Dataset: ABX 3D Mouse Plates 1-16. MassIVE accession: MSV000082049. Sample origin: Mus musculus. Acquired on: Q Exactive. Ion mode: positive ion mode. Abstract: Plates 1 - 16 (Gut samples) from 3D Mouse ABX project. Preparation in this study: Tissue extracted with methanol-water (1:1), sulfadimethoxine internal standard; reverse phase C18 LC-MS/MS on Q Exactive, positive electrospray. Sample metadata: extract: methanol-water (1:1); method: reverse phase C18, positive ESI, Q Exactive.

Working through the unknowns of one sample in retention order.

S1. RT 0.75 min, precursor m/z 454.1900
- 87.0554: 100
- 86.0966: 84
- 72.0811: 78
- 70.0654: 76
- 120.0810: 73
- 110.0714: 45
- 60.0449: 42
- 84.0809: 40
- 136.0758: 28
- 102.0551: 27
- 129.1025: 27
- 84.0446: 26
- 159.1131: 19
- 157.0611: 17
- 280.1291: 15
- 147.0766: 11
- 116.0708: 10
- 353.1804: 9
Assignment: Fragments with one fitting formula: 159.1131 C7H15N2O2+, 157.0611 C6H9N2O3+, 147.0766 C5H11N2O3+, 136.0758 C8H10NO+, 120.0810 C8H10N+, 116.0708 C5H10NO2+, 110.0714 C5H8N3+, 102.0551 C4H8NO2+, 87.0554 C3H7N2O+, 86.0966 C5H12N+, 84.0809 C5H10N+, 84.0446 C4H6NO+, 72.0811 C4H10N+, 70.0654 C4H8N+, 60.0449 C2H6NO+. Tentative formulas, best first: C23H28N5O3S+ (score 0.13, explains 100%). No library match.

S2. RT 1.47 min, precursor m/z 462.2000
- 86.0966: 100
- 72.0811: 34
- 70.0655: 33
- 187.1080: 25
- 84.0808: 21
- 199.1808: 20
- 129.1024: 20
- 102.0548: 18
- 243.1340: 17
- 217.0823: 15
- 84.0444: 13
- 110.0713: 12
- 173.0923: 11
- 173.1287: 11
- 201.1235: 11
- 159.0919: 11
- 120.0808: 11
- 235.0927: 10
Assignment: Fragments with one fitting formula: 173.1287 C8H17N2O2+, 173.0923 C7H13N2O3+, 159.0919 C10H11N2+, 120.0808 C8H10N+, 110.0713 C5H8N3+, 102.0548 C4H8NO2+, 86.0966 C5H12N+, 84.0808 C5H10N+, 84.0444 C4H6NO+, 72.0811 C4H10N+, 70.0655 C4H8N+. Tentative formulas, best first: C24H29N3NaO5+ (score 0.09, explains 97%). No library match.

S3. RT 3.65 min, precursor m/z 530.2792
- 86.0966: 100 (C5H12N+)
- 70.0655: 40 (C4H8N+)
- 72.0812: 30 (C4H10N+)
- 120.0811: 17 (C8H10N+)
- 126.0222: 14 (C2H8NO3S+)
- 110.0715: 6
- 84.0445: 5 (C4H6NO+)
- 201.1231: 5
- 185.1657: 5
- 243.1692: 4
- 185.1299: 4
- 136.0761: 4
- 143.1173: 3
- 129.1028: 3
- 213.1612: 3
- 141.1021: 3
- 159.0918: 3
- 87.1001: 3
Assignment: Ion formula probably C26H44NO8S+. This ion alone may not settle the call. Estimated probability 0.65.

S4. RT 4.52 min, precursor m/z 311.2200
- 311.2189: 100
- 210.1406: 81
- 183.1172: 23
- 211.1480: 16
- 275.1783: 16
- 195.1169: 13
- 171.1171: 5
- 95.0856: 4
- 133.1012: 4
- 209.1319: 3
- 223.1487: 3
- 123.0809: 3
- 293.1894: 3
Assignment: Fragments with one fitting formula: 95.0856 C7H11+. No formula scored well. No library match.

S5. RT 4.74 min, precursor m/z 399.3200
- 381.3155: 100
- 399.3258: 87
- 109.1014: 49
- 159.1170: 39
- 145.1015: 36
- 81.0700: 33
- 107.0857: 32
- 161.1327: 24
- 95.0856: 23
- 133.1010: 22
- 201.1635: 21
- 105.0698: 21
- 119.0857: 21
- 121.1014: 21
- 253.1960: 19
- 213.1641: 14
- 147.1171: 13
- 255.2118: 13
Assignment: Fragments with one fitting formula: 161.1327 C12H17+, 159.1170 C12H15+, 147.1171 C11H15+, 145.1015 C11H13+, 133.1010 C10H13+, 121.1014 C9H13+, 119.0857 C9H11+, 109.1014 C8H13+, 107.0857 C8H11+, 105.0698 C8H9+, 95.0856 C7H11+, 81.0700 C6H9+. No formula scored well. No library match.

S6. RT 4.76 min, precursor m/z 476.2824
- 337.2527: 100 (C24H33O+)
- 122.0271: 94 (C3H8NO2S+)
- 458.2726: 86 (C27H40NO3S+ loss of H2O)
- 319.2422: 69 (C24H31+)
- 209.1324: 57 (C16H17+)
- 227.1435: 38 (C16H19O+)
- 213.1642: 37 (C16H21+)
- 199.1485: 27 (C15H19+)
- 159.1169: 27 (C12H15+)
- 95.0856: 25 (C7H11+)
- 225.1642: 23 (C17H21+)
- 161.1326: 22 (C12H17+)
- 204.0695: 22 (C8H14NO3S+)
- 107.0857: 22 (C8H11+)
- 81.0701: 21 (C6H9+)
- 109.1014: 20 (C8H13+)
- 147.1168: 19 (C11H15+)
- 119.0855: 19 (C9H11+)
Assignment: Ion formula C27H42NO4S+; adduct and structure open. Likely class: Steroids and steroid derivatives. This scan alone may not settle the call. Estimated probability 0.95.

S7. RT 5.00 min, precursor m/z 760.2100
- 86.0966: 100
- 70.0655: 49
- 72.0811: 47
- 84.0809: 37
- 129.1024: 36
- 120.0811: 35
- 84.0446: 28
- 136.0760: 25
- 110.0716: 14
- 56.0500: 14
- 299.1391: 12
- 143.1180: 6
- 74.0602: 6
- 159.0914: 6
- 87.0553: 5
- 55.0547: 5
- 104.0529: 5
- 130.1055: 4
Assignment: Fragments with one fitting formula: 159.0914 C10H11N2+, 143.1180 C7H15N2O+, 136.0760 C8H10NO+, 120.0811 C8H10N+, 110.0716 C5H8N3+, 87.0553 C3H7N2O+, 86.0966 C5H12N+, 84.0809 C5H10N+, 84.0446 C4H6NO+, 74.0602 C3H8NO+, 72.0811 C4H10N+, 70.0655 C4H8N+, 56.0500 C3H6N+, 55.0547 C4H7+. No formula scored well. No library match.

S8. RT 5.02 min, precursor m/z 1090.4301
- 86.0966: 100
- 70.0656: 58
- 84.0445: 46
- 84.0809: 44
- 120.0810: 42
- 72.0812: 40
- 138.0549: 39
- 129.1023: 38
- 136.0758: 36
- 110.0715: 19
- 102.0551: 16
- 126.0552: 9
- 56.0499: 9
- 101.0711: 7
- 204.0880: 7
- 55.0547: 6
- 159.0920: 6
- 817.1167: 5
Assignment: Fragments with one fitting formula: 159.0920 C10H11N2+, 138.0549 C7H8NO2+, 136.0758 C8H10NO+, 126.0552 C6H8NO2+, 120.0810 C8H10N+, 110.0715 C5H8N3+, 102.0551 C4H8NO2+, 101.0711 C4H9N2O+, 86.0966 C5H12N+, 84.0809 C5H10N+, 84.0445 C4H6NO+, 72.0812 C4H10N+, 70.0656 C4H8N+, 56.0499 C3H6N+, 55.0547 C4H7+. No formula scored well. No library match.

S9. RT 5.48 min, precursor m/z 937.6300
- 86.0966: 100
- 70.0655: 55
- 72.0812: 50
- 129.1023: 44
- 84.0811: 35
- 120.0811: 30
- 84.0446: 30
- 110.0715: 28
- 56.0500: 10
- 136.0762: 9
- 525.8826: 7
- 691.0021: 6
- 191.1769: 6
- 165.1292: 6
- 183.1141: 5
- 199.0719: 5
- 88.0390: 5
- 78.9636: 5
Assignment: Fragments with one fitting formula: 136.0762 C8H10NO+, 120.0811 C8H10N+, 110.0715 C5H8N3+, 88.0390 C3H6NO2+, 86.0966 C5H12N+, 84.0811 C5H10N+, 84.0446 C4H6NO+, 72.0812 C4H10N+, 70.0655 C4H8N+, 56.0500 C3H6N+. No formula scored well. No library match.

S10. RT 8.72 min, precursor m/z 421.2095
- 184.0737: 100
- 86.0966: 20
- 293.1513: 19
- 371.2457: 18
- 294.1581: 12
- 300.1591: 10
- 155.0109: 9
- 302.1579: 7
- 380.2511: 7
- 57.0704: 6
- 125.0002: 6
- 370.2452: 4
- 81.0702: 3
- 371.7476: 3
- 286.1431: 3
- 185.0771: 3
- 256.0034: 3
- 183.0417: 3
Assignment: Fragments with one fitting formula: 86.0966 C5H12N+, 57.0704 C4H9+. No formula scored well. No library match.

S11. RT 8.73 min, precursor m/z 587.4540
- 184.0737: 100 (C5H15NO4P+)
- 300.1423: 45
- 299.1390: 34
- 301.1449: 13
- 86.0965: 10 (C5H12N+)
- 264.2689: 5 (C18H34N+)
- 125.0007: 3
Assignment: Likely the lipid SM 27:1;O2 (C32H65N2O6P, [M+H-H2O]+). Estimated probability 0.80.

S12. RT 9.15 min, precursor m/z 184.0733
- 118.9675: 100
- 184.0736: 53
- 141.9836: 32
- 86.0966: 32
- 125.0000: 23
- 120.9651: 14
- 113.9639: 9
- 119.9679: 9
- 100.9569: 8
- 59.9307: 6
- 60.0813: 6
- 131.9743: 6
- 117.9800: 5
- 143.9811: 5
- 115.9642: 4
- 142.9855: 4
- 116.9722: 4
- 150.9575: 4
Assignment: Ion formula C5H15NO4P+; adduct and structure open. Much of the strong signal is not assigned to this ion.

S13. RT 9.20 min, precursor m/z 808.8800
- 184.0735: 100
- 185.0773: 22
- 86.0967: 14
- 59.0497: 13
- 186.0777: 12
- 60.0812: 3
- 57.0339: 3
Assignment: Fragments with one fitting formula: 86.0967 C5H12N+, 59.0497 C3H7O+. No formula scored well. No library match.

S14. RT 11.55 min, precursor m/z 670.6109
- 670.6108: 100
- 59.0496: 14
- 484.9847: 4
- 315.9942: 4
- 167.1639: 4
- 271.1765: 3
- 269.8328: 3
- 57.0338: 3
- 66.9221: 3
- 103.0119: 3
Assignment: Fragments with one fitting formula: 59.0496 C3H7O+, 57.0338 C3H5O+. Tentative formulas, best first: C44H80NO3+ (score 0.11, explains 30%). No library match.
